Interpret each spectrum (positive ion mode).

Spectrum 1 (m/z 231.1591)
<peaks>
Masse 54.898, Int. 15.0
Masse 54.901, Int. 14.6
Masse 54.904, Int. 13.6
Masse 54.913, Int. 11.6
Masse 54.927, Int. 13.9
Masse 54.940, Int. 12.4
Masse 149.132, Int. 100.0 C11H17+ (CH6O4 lost)
Masse 177.127, Int. 23.2 C12H17O+ (3 H2O lost)
Masse 195.138, Int. 81.5 C12H19O2+ (2 H2O lost)
Masse 213.148, Int. 55.8 C12H21O3+ (H2O lost)
</peaks>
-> Likely formula C12H22O4 ([M+H]+, ion C12H23O4+). tR 6.5 min.
Structure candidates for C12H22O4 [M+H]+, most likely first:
- Dodecanedioic acid, O=C(O)CCCCCCCCCCC(=O)O, p=15%
- 5-(hydroxymethyl)-3-(1-hydroxy-5-methylhexyl)oxolan-2-one, CC(C)CCCC(O)C1CC(CO)OC1=O, p=7%
- Virginiamycin butanolide D, CCCCCCC(O)C1C(=O)OCC1CO, p=4%
- something else, p=74%

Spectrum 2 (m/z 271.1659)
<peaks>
Masse 93.878, Int. 7.7
Masse 101.071, Int. 7.6 C4H9N2O+
Masse 125.096, Int. 19.8 C8H13O+
Masse 129.065, Int. 30.3 C5H9N2O2+
Masse 130.050, Int. 40.5 C5H8NO3+
Masse 131.158, Int. 6.8
Masse 147.076, Int. 19.8 C5H11N2O3+
Masse 253.156, Int. 14.5
Masse 253.195, Int. 35.8
Masse 254.138, Int. 100.0 C13H20NO4+ (NH3 lost)
</peaks>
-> Tentatively the lipid FA 8:1 amide of glutamine (C13H22N2O4, [M+H]+). tR 6.5 min.

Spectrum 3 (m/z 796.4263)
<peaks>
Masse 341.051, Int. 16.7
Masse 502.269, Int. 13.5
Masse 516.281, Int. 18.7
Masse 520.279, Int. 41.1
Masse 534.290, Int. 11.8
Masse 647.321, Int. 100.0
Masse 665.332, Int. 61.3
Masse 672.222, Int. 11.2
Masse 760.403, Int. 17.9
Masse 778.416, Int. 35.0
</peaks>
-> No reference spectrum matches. No formula scored well. Losses from the precursor: H2O to 778.416, 2 H2O to 760.403. tR 6.5 min.

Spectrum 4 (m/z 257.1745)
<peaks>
Masse 93.880, Int. 13.3
Masse 93.907, Int. 11.8
Masse 93.923, Int. 10.6
Masse 120.101, Int. 9.5
Masse 131.119, Int. 10.2
Masse 195.844, Int. 10.1
Masse 195.922, Int. 10.7
Masse 200.142, Int. 14.3
Masse 221.153, Int. 41.6 C14H21O2+ (2 H2O lost)
Masse 239.164, Int. 100.0 C14H23O3+ (H2O lost)
</peaks>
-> Likely formula C14H24O4 ([M+H]+, ion C14H25O4+). tR 6.6 min.

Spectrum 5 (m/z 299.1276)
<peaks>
Masse 133.064, Int. 16.1 C9H9O+
Masse 149.059, Int. 6.2 C9H9O2+
Masse 263.106, Int. 21.1 C18H15O2+ (2 H2O lost)
Masse 281.117, Int. 100.0 C18H17O3+ (H2O lost)
</peaks>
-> [M+H]+ of C18H18O4; best candidate, uncertain: Enterolactone, O=C1OCC(Cc2cccc(O)c2)C1Cc1cccc(O)c1. tR 6.8 min.
Structure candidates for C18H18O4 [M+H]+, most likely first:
- Enterolactone, O=C1OCC(Cc2cccc(O)c2)C1Cc1cccc(O)c1, p=60%
- 2-[4-(2-carboxyphenyl)butyl]benzoic acid, O=C(O)c1ccccc1CCCCc1ccccc1C(=O)O, p=4%
- something else, p=36%

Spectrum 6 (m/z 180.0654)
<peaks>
Masse 54.891, Int. 9.7
Masse 54.895, Int. 9.3
Masse 54.897, Int. 11.3
Masse 54.900, Int. 9.1
Masse 54.905, Int. 11.7
Masse 54.908, Int. 12.5
Masse 54.921, Int. 10.1
Masse 54.929, Int. 9.7
Masse 105.033, Int. 100.0 C7H5O+ (C2H5NO2 lost)
Masse 162.055, Int. 25.2 C9H8NO2+ (H2O lost)
</peaks>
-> [M+H]+ of C9H9NO3; probably Hippuric acid, O=C(O)CNC(=O)c1ccccc1 or a near isomer. Class: Benzene and substituted derivatives. tR 6.9 min.
Structure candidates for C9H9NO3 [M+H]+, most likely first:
- Hippuric acid, O=C(O)CNC(=O)c1ccccc1, p=36%
- something else, p=64%

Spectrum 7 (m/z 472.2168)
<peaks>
Masse 165.090, Int. 24.9 C10H13O2+
Masse 195.991, Int. 5.6
Masse 200.140, Int. 6.0
Masse 261.149, Int. 21.2 C16H21O3+
Masse 270.199, Int. 6.3
Masse 279.159, Int. 100.0 C16H23O4+
Masse 341.057, Int. 17.0
Masse 342.978, Int. 6.0
Masse 352.915, Int. 5.4
Masse 466.827, Int. 6.3
</peaks>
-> Likely formula C22H30O10 ([M+NH4]+, ion C22H34NO10+). tR 6.9 min.
Structure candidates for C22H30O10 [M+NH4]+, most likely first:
- alpha-CEHC glucuronide, Cc1c(C)c2c(c(C)c1OC1OC(C(=O)O)C(O)C(O)C1O)CCC(C)(CCC(=O)O)O2, p=11%
- something else, p=89%

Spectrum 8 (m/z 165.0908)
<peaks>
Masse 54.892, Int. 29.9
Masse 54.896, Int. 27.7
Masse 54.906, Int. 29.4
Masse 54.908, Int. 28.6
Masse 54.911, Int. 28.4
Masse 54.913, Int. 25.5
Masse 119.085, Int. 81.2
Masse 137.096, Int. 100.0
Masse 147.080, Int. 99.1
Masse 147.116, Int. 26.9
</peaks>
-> Composition C10H13O2+; not identified further. Much of the strong signal is not assigned to this ion. tR 7.0 min.

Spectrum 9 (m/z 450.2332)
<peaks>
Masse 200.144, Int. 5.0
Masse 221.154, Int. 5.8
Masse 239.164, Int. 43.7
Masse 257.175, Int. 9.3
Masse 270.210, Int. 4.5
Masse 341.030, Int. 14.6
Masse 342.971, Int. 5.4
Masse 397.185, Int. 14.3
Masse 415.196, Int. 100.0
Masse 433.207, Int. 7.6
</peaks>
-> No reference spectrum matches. Candidate ion formulas, none certain: C20H36NO10+, score 0.89. Top candidate: [M+NH4]+ of C20H32O10. Under C20H36NO10+: fragment formulas: 433.207 C20H33O10+, 415.196 C20H31O9+, 397.185 C20H29O8+, 257.175 C14H25O4+, 239.164 C14H23O3+, 221.154 C14H21O2+, 200.144 C14H18N+. Losses from the precursor: H2O + NH3 to 415.196. tR 7.0 min.

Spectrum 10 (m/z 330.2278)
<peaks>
Masse 81.070, Int. 23.3 C6H9+
Masse 123.116, Int. 100.0 C9H15+
Masse 133.101, Int. 10.8 C10H13+
Masse 141.127, Int. 49.6 C9H17O+
Masse 144.102, Int. 10.9 C7H14NO2+
Masse 151.111, Int. 38.4 C10H15O+
Masse 169.122, Int. 16.3 C10H17O2+
Masse 217.086, Int. 8.8
Masse 253.143, Int. 18.1 C14H21O4+ (C3H11NO lost)
Masse 271.154, Int. 94.1 C14H23O5+ (C3H9N lost)
</peaks>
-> Likely formula C17H31NO5 ([M+H]+, ion C17H32NO5+). tR 7.1 min.

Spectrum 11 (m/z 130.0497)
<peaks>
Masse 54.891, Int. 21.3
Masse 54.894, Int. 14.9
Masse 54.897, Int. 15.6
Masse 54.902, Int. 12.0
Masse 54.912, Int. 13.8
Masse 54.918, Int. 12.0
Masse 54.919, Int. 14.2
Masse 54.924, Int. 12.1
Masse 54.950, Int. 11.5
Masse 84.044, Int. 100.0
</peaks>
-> Likely formula C5H7NO3 ([M+H]+, ion C5H8NO3+). Much of the strong signal is not assigned to this ion. tR 7.1 min.

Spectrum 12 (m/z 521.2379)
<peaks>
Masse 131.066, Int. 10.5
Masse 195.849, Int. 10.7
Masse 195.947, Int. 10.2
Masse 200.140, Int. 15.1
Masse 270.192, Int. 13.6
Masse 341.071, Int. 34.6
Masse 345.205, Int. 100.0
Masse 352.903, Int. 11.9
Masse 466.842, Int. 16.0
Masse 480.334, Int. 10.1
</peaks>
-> Ion formula probably C27H37O10+. tR 7.2 min.

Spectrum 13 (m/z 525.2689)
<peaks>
Masse 200.142, Int. 16.1
Masse 301.216, Int. 77.0 C20H29O2+
Masse 313.217, Int. 21.6
Masse 319.226, Int. 51.0 C20H31O3+
Masse 331.226, Int. 65.2 C21H31O3+
Masse 341.086, Int. 43.8 C15H17O9+
Masse 349.239, Int. 68.5
Masse 466.849, Int. 20.7
Masse 489.245, Int. 41.5 C27H37O8+ (2 H2O lost)
Masse 507.257, Int. 100.0 C27H39O9+ (H2O lost)
</peaks>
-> Likely formula C27H40O10 ([M+H]+, ion C27H41O10+). Class: Steroids and steroid derivatives. tR 7.2 min.
Structure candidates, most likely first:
- CC12CC(=O)C3C(CCC4CC(O)CCC43C)C1CCC2C(=O)COC1OC(C(=O)O)C(O)C(O)C1O as [M+H]+, p=46%
- Cortolone-3-glucuronide, CC12CC(OC3OC(C(=O)O)C(O)C(O)C3O)CCC1CCC1C2C(=O)CC2(C)C1CCC2(O)C(O)CO as [M+H-H2O]+, p=9%
- something else, p=45%

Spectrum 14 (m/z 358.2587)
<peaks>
Masse 93.865, Int. 17.3
Masse 93.949, Int. 16.2
Masse 137.132, Int. 37.2 C10H17+
Masse 161.132, Int. 81.4 C12H17+
Masse 179.143, Int. 100.0 C12H19O+
Masse 195.790, Int. 15.5
Masse 195.988, Int. 16.2
Masse 200.141, Int. 16.5
Masse 281.175, Int. 52.1 C16H25O4+ (C3H11NO lost)
Masse 341.086, Int. 46.6
</peaks>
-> Ion formula probably C19H36NO5+. tR 7.3 min.

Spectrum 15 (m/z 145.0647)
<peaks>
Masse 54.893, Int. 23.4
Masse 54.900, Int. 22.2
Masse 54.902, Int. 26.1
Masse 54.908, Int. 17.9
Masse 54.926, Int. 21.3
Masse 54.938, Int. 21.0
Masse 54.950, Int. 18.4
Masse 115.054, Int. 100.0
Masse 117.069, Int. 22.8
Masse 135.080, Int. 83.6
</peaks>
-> [M+H]+ of C10H8O; best candidate, uncertain: 2-Naphthalenol, Oc1ccc2ccccc2c1. Much of the strong signal is not assigned to this ion. tR 7.5 min.

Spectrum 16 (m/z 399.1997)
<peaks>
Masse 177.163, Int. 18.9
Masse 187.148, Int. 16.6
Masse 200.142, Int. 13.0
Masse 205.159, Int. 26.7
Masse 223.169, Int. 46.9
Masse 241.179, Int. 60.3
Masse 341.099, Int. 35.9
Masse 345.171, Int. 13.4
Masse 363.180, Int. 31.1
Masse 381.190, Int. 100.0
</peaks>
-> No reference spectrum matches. Candidate ion formulas, none certain: C20H31O8+, score 0.76. Top candidate: [M+H]+ of C20H30O8. Under C20H31O8+: fragments: 381.190 C20H29O7+, 363.180 C20H27O6+, 241.179 C14H25O3+, 223.169 C14H23O2+, 205.159 C14H21O+, 187.148 C14H19+, 177.163 C13H21+. tR 7.6 min.

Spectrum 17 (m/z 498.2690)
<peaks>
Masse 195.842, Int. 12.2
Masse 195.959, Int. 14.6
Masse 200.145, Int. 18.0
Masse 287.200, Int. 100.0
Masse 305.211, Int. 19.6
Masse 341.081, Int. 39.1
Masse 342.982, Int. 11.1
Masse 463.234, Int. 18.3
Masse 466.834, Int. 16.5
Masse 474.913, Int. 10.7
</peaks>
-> Likely formula C25H36O9 ([M+NH4]+, ion C25H40NO9+). tR 7.7 min.

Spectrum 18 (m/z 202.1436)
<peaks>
Masse 54.891, Int. 3.7
Masse 54.894, Int. 5.1
Masse 54.897, Int. 4.4
Masse 54.905, Int. 3.5
Masse 54.909, Int. 3.5
Masse 54.937, Int. 2.9
Masse 114.127, Int. 29.2 C7H16N+ (C3H4O3 lost)
Masse 156.138, Int. 100.0 C9H18NO+ (CH2O2 lost)
Masse 160.133, Int. 35.8 C8H18NO2+ (C2H2O lost)
Masse 184.133, Int. 74.4 C10H18NO2+ (H2O lost)
</peaks>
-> [M+H]+ of C10H19NO3; best candidate, uncertain: N-Acetylaminooctanoic acid, CCCCCCC(NC(C)=O)C(=O)O. Class: Carboxylic acids and derivatives. tR 7.7 min.
Structure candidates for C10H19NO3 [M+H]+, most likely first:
- N-Acetylaminooctanoic acid, CCCCCCC(NC(C)=O)C(=O)O, p=66%
- something else, p=34%

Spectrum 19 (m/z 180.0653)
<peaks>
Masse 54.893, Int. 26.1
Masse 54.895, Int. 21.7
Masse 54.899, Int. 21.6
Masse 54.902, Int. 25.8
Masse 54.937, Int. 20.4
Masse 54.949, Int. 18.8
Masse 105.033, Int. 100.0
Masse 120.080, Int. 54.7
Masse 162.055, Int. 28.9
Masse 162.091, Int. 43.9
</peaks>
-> Likely formula C9H9NO3 ([M+H]+, ion C9H10NO3+). Much of the strong signal is not assigned to this ion. tR 7.8 min.

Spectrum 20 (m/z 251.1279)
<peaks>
Masse 93.887, Int. 5.9
Masse 174.991, Int. 8.8
Masse 187.111, Int. 15.8 C13H15O+ (CH2O2 + H2O lost)
Masse 189.127, Int. 18.9 C13H17O+ (CH2O3 lost)
Masse 191.106, Int. 6.2 C12H15O2+ (C2H4O2 lost)
Masse 200.146, Int. 6.0
Masse 205.122, Int. 5.0 C13H17O2+ (CH2O2 lost)
Masse 215.106, Int. 19.9 C14H15O2+ (2 H2O lost)
Masse 233.117, Int. 100.0 C14H17O3+ (H2O lost)
Masse 233.154, Int. 4.9
</peaks>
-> Likely formula C14H18O4 ([M+H]+, ion C14H19O4+). tR 7.9 min.

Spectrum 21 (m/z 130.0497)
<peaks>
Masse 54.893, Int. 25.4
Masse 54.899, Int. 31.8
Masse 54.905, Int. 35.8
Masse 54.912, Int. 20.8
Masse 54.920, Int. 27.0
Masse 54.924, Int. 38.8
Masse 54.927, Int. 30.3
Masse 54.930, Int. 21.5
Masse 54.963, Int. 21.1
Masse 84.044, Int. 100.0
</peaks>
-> Likely formula C5H7NO3 ([M+H]+, ion C5H8NO3+). Much of the strong signal is not assigned to this ion. tR 8.0 min.

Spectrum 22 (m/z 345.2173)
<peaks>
Masse 93.869, Int. 3.8
Masse 93.895, Int. 3.9
Masse 93.918, Int. 4.0
Masse 131.098, Int. 4.2
Masse 195.951, Int. 3.6
Masse 200.144, Int. 4.2
Masse 285.185, Int. 47.4 C19H25O2+ (CH4N2O lost)
Masse 328.190, Int. 100.0 C20H26NO3+ (NH3 lost)
Masse 341.039, Int. 10.4
Masse 342.973, Int. 4.0
</peaks>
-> Likely formula C20H28N2O3 ([M+H]+, ion C20H29N2O3+). tR 8.2 min.

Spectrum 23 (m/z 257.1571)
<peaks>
Masse 127.021, Int. 3.9
Masse 145.031, Int. 10.1 C6H9O2S+
Masse 169.105, Int. 3.9
Masse 211.115, Int. 24.7 C12H19OS+ (C2H6O lost)
Masse 229.125, Int. 100.0 C12H21O2S+ (C2H4 lost)
Masse 239.146, Int. 2.3
</peaks>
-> Ion formula probably C14H25O2S+. Another ion of the same compound would help confirm this. tR 8.2 min.

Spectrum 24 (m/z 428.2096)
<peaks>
Masse 165.091, Int. 33.8 C10H13O2+
Masse 195.831, Int. 8.0
Masse 195.953, Int. 6.8
Masse 196.029, Int. 7.0
Masse 200.144, Int. 9.3 C14H18N+
Masse 276.126, Int. 100.0 C12H22NO4S+
Masse 303.193, Int. 14.2
Masse 341.066, Int. 21.5
Masse 342.962, Int. 7.9
Masse 410.199, Int. 37.6 C21H32NO5S+ (H2O lost)
</peaks>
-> Ion formula probably C21H34NO6S+. tR 8.2 min.

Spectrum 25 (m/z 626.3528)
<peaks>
Masse 200.144, Int. 15.6
Masse 341.048, Int. 44.2 C14H13O10+
Masse 342.979, Int. 15.4
Masse 414.300, Int. 72.7 C26H40NO3+
Masse 432.311, Int. 47.6 C26H42NO4+
Masse 450.321, Int. 71.5 C26H44NO5+
Masse 466.828, Int. 23.3
Masse 572.034, Int. 20.2
Masse 590.332, Int. 100.0 C32H48NO9+ (2 H2O lost)
Masse 608.342, Int. 90.8 C32H50NO10+ (H2O lost)
</peaks>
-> Ion formula probably C32H52NO11+. tR 8.5 min.

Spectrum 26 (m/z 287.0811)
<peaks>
Masse 93.865, Int. 11.5
Masse 93.873, Int. 12.4
Masse 93.896, Int. 10.4
Masse 93.926, Int. 9.3
Masse 93.940, Int. 8.5
Masse 93.955, Int. 8.3
Masse 177.067, Int. 100.0 C7H14O3P+
Masse 195.935, Int. 11.9
Masse 200.146, Int. 11.3
Masse 270.198, Int. 8.8
</peaks>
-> [M+H]+ of C9H20O6P2; best candidate, uncertain: CCC1(COP(C)(=O)OC)COP(C)(=O)OC1. This scan alone may not settle the call. tR 8.5 min.
Structure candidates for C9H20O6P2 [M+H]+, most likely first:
- CCC1(COP(C)(=O)OC)COP(C)(=O)OC1, p=66%
- something else, p=34%

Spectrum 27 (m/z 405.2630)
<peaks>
Masse 195.945, Int. 7.5
Masse 200.144, Int. 7.9
Masse 209.132, Int. 25.8 C16H17+
Masse 315.210, Int. 17.9 C24H27+ (H10O5 lost)
Masse 333.221, Int. 46.2 C24H29O+ (H8O4 lost)
Masse 341.061, Int. 21.3
Masse 342.968, Int. 7.4
Masse 351.231, Int. 56.8 C24H31O2+ (3 H2O lost)
Masse 369.242, Int. 100.0 C24H33O3+ (2 H2O lost)
Masse 387.252, Int. 11.9 C24H35O4+ (H2O lost)
</peaks>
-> Likely formula C24H36O5 ([M+H]+, ion C24H37O5+). This scan alone may not settle the call. tR 8.6 min.
Structure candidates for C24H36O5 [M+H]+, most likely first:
- 7alpha,12alpha-dihydroxy-3-oxochol-4-en-24-oate, CC(CCC(=O)O)C1CCC2C3C(O)CC4=CC(=O)CCC4(C)C3CC(O)C12C, p=8%
- CC(CCC(=O)O)C1CC(=O)C2=C3CCC4CC(O)CCC4(C)C3CC(O)C21C, p=5%
- 6beta,12alpha-Dihydroxy-3-oxochol-4-en-24-oic Acid, CC(CCC(=O)O)C1CCC2C3CC(O)C4=CC(=O)CCC4(C)C3CC(O)C12C, p=4%
- something else, p=83%

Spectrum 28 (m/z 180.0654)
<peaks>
Masse 54.892, Int. 13.2
Masse 54.897, Int. 15.0
Masse 54.905, Int. 15.4
Masse 54.912, Int. 11.9
Masse 54.924, Int. 13.8
Masse 54.936, Int. 10.1
Masse 54.941, Int. 9.0
Masse 93.883, Int. 9.6
Masse 105.033, Int. 100.0 C7H5O+ (C2H5NO2 lost)
Masse 162.055, Int. 23.5 C9H8NO2+ (H2O lost)
</peaks>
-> [M+H]+ of C9H9NO3; probably Hippuric acid, O=C(O)CNC(=O)c1ccccc1 or a near isomer. Class: Benzene and substituted derivatives. tR 8.6 min.
Structure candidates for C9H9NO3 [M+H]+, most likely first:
- Hippuric acid, O=C(O)CNC(=O)c1ccccc1, p=34%
- something else, p=66%

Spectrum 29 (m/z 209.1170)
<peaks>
Masse 54.892, Int. 2.6
Masse 54.894, Int. 3.0
Masse 54.896, Int. 3.2
Masse 54.912, Int. 2.4
Masse 54.925, Int. 2.6
Masse 54.937, Int. 2.7
Masse 135.044, Int. 10.5 C8H7O2+ (C4H10O lost)
Masse 139.039, Int. 40.1 C7H7O3+ (C5H10 lost)
Masse 153.054, Int. 100.0 C8H9O3+ (C4H8 lost)
Masse 191.107, Int. 2.3
</peaks>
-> Likely formula C12H16O3 ([M+H]+, ion C12H17O3+). tR 8.6 min.

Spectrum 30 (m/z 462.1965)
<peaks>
Masse 131.123, Int. 12.7
Masse 195.872, Int. 8.6
Masse 195.936, Int. 9.8
Masse 196.020, Int. 8.5
Masse 200.143, Int. 10.2 C14H18N+
Masse 209.116, Int. 11.0
Masse 251.128, Int. 100.0 C14H19O4+
Masse 269.138, Int. 34.2 C14H21O5+
Masse 341.069, Int. 27.8
Masse 342.972, Int. 9.1
</peaks>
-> Likely formula C20H28O11 ([M+NH4]+, ion C20H32NO11+). tR 8.6 min.

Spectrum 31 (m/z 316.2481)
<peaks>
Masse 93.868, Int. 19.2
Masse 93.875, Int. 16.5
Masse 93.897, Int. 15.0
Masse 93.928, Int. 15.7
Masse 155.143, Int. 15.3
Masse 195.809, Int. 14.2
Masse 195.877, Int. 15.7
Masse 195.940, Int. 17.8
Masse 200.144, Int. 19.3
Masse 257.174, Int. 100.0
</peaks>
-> Composition C17H34NO4+; not identified further. Much of the strong signal is not assigned to this ion. tR 8.6 min.

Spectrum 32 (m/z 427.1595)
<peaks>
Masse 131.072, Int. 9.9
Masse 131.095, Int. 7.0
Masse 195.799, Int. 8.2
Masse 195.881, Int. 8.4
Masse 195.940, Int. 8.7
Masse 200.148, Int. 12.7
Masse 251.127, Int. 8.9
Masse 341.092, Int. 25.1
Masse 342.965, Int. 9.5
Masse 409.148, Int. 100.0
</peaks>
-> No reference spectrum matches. Candidate ion formulas, none certain: C21H23N4O6+, score 0.17. Losses from the precursor: H2O to 409.148. tR 8.8 min.

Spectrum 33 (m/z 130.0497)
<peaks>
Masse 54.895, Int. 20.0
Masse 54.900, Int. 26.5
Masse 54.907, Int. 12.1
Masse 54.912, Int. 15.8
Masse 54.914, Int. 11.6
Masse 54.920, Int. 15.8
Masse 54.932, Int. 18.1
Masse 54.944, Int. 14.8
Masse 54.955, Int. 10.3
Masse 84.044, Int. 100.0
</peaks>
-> Likely formula C5H7NO3 ([M+H]+, ion C5H8NO3+). Much of the strong signal is not assigned to this ion. tR 8.9 min.

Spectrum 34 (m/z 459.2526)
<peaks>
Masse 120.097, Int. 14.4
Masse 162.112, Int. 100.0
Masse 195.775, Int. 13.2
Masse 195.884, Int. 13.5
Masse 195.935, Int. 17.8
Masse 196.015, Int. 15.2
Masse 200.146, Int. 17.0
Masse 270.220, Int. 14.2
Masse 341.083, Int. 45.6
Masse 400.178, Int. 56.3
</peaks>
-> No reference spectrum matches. No formula scored well. Losses from the precursor: C3H9N to 400.178. tR 9.0 min.

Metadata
Sample origin: Homo sapiens
MS platform: LTQ Orbitrap
Run details: material: urine; time: 48 h; treatment: bilberry (Vaccinium myrtillus) supplement; method: positive ionization, DDA, LTQ Orbitrap
Dataset: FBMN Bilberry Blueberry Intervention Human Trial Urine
